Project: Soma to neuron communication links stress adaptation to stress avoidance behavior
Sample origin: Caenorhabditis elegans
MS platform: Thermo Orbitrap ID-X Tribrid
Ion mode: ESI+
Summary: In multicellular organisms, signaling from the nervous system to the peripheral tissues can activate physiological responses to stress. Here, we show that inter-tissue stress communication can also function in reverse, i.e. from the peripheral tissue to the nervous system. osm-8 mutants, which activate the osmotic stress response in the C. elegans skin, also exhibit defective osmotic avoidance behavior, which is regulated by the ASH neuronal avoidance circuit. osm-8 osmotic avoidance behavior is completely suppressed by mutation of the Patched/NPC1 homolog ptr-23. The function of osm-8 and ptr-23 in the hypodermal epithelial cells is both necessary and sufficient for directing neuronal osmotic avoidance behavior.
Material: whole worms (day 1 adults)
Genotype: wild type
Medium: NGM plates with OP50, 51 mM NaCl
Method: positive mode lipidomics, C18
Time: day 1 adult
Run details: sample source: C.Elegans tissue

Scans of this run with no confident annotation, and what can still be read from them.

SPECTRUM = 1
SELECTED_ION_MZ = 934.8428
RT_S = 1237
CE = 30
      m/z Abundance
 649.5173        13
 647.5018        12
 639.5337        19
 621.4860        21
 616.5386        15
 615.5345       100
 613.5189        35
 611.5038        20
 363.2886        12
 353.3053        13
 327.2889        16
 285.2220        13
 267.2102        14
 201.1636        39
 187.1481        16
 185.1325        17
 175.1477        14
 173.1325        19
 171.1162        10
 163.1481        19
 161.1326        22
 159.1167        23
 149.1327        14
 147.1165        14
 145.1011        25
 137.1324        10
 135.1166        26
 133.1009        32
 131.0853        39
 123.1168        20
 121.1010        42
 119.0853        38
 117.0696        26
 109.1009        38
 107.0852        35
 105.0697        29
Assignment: Best ion formula, uncertain: C58H112NO7+. This ion alone may not settle the call. Confidence 0.52. The spectrum may be mixed.
Assigned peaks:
- m/z 105.0697 C8H9+
- m/z 107.0852 C8H11+
- m/z 109.1009 C8H13+
- m/z 117.0696 C9H9+
- m/z 119.0853 C9H11+
- m/z 121.1010 C9H13+
- m/z 123.1168 C9H15+
- m/z 131.0853 C10H11+
- m/z 133.1009 C10H13+
- m/z 135.1166 C10H15+
- m/z 137.1324 C10H17+
- m/z 145.1011 C11H13+
- m/z 147.1165 C11H15+
- m/z 149.1327 C11H17+
- m/z 159.1167 C12H15+
- m/z 161.1326 C12H17+
- m/z 163.1481 C12H19+
- m/z 171.1162 C13H15+
- m/z 173.1325 C13H17+
- m/z 175.1477 C13H19+
- m/z 185.1325 C14H17+
- m/z 187.1481 C14H19+
- m/z 201.1636 C15H21+
- m/z 267.2102 C20H27+
- m/z 327.2889 C20H39O3+
- m/z 353.3053 C22H41O3+
- m/z 363.2886 C23H39O3+

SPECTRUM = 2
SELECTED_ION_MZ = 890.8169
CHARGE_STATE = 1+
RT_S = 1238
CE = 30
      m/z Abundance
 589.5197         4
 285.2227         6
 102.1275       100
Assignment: Best ion formula, uncertain: C56H108NO6+. Confidence 0.71.
Assigned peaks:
- m/z 589.5197 C38H69O4+

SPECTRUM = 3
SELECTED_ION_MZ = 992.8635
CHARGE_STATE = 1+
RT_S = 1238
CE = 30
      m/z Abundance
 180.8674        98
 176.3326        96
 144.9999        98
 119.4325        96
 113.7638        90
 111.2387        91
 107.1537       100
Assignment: Best ion formula, uncertain: C64H114NO6+. A better scan would help confirm this. Some main peaks are unassigned, so the spectrum may be mixed.

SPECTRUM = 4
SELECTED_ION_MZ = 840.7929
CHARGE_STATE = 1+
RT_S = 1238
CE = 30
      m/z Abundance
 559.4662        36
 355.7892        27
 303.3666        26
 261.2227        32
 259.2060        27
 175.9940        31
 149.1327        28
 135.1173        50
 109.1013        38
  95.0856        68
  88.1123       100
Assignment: Best ion formula, uncertain: C52H104NO6+. The selected precursor is its M+2 isotope peak. Confidence 0.80.

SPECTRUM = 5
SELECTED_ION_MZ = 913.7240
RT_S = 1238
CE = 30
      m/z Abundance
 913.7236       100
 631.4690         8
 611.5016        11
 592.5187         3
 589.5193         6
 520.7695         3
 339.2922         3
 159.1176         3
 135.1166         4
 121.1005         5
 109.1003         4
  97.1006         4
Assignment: Best ion formula, uncertain: C58H98NaO6+. The spectrum may be mixed.
Assigned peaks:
- m/z 97.1006 C7H13+
- m/z 109.1003 C8H13+
- m/z 121.1005 C9H13+
- m/z 135.1166 C10H15+
- m/z 159.1176 C12H15+
- m/z 589.5193 C38H69O4+
- m/z 631.4690 C40H64NaO4+
- m/z 913.7236 C58H98NaO6+ (precursor)

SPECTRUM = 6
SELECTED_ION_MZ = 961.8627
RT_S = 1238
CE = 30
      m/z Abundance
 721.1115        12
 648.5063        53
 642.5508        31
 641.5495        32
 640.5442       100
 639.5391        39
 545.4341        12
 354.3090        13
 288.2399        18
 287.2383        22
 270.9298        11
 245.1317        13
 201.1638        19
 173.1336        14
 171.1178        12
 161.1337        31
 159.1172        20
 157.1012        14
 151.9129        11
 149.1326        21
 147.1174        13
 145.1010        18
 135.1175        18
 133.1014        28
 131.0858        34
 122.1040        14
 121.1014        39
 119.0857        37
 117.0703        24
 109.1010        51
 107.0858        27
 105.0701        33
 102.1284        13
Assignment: Small ions: 157.1012 C12H13+, 149.1326 C11H17+, 145.1010 C11H13+, 133.1014 C10H13+, 121.1014 C9H13+, 119.0857 C9H11+, 109.1010 C8H13+, 107.0858 C8H11+, 105.0701 C8H9+. Formula: undetermined. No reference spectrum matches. The spectrum may be mixed.

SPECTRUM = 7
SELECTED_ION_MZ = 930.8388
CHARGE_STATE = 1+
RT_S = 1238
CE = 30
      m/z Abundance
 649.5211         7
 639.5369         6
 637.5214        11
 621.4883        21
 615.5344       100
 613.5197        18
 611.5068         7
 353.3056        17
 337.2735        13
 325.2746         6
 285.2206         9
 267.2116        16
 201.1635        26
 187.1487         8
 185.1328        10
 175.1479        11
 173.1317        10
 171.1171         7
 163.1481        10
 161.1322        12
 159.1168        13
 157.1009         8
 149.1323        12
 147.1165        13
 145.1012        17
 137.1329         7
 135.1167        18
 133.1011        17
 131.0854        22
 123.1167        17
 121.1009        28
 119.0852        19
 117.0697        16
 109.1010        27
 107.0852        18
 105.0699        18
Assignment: Best ion formula, uncertain: C59H110NO6+.

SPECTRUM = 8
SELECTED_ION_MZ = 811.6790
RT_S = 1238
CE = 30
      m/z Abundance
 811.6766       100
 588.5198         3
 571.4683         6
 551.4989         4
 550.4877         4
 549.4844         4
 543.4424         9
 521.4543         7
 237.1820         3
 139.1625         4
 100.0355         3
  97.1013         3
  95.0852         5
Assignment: Best ion formula, uncertain: C50H92NaO6+. A better scan would help confirm this. Confidence 0.73.
Assigned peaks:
- m/z 95.0852 C7H11+
- m/z 97.1013 C7H13+
- m/z 237.1820 C13H26NaO2+
- m/z 549.4844 C33H66NaO4+
- m/z 551.4989 C33H68NaO4+
- m/z 571.4683 C35H64NaO4+
- m/z 811.6766 C50H92NaO6+ (precursor)

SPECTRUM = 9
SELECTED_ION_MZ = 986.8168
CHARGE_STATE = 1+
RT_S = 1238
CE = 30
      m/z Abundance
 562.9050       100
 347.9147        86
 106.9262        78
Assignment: Best ion formula, uncertain: C64H108NO6+. A better scan would help confirm this. Some main peaks are unassigned, so the spectrum may be mixed.

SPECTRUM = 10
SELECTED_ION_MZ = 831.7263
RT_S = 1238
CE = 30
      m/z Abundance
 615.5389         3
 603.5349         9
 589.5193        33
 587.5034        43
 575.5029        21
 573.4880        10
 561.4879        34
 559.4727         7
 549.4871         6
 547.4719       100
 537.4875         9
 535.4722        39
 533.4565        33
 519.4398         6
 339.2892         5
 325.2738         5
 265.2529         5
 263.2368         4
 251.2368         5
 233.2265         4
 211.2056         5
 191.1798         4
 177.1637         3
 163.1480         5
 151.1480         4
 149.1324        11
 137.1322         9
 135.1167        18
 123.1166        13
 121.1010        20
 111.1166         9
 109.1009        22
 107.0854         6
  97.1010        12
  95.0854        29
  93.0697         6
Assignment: Best ion formula, uncertain: C52H96NO6+.

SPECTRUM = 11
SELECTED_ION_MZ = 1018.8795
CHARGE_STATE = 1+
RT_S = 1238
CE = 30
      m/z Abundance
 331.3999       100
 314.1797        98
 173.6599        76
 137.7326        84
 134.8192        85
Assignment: Best ion formula, uncertain: C66H116NO6+. Some main peaks are unassigned, so the spectrum may be mixed.

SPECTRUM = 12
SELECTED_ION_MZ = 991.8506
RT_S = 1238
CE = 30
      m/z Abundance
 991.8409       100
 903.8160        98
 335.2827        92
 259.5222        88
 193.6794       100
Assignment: Best ion formula, uncertain: C64H112NO6+. The selected precursor is its M+1 isotope peak.

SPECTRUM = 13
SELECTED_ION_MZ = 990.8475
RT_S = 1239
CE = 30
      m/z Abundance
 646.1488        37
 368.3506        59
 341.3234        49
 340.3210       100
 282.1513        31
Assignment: Best ion formula, uncertain: C64H112NO6+.

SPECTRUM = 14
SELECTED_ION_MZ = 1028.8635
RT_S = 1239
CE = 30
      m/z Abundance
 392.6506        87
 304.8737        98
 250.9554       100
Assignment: Best ion formula, uncertain: C60H119NO9P+. This ion alone may not settle the call. Some main peaks are unassigned, so the spectrum may be mixed.

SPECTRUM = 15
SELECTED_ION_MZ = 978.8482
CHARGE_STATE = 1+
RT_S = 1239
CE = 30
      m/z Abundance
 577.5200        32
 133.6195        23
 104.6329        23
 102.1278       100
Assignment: Composition C63H112NO6+; not identified further. A better scan would help confirm this. Confidence 0.93.
Assigned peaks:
- m/z 577.5200 C40H67NO+•

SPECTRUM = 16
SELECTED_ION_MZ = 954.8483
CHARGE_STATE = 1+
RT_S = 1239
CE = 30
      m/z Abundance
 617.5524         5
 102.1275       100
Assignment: Best ion formula, uncertain: C61H112NO6+. A better scan would help confirm this. Confidence 0.88.
